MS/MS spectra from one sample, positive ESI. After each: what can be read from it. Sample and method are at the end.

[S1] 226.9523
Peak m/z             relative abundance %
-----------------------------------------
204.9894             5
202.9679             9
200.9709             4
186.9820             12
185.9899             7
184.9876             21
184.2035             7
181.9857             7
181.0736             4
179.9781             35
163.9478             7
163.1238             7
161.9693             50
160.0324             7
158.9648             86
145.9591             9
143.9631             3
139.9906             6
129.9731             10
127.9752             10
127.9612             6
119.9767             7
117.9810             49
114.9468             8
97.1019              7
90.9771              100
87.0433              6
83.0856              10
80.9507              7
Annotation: Reads as inorganic or metal-containing ion. It comes off at 13.6 min.

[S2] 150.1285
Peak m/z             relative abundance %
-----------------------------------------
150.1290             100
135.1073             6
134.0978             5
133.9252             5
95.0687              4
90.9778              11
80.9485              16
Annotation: Best ion formula, uncertain: C10H16N+. A better scan would help confirm this. It comes off at 13.6 min.

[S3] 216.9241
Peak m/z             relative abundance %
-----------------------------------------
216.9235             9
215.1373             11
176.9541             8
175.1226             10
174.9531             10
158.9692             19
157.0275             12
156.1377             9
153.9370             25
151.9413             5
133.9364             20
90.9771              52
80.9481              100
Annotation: Likely salt cluster ion: C2H2O4ClNa4+. It comes off at 13.7 min.

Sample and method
Organism or sample type: Mus musculus
Instrument: Bruker impact HD (Q-TOF)
Study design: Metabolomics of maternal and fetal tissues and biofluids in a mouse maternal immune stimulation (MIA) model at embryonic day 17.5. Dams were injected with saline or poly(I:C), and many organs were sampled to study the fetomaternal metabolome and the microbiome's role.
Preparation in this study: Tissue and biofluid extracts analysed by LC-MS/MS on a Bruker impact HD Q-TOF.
Run details: material: serum; treatment: poly(I:C) (maternal immune stimulation); time: embryonic day 17.5
Study: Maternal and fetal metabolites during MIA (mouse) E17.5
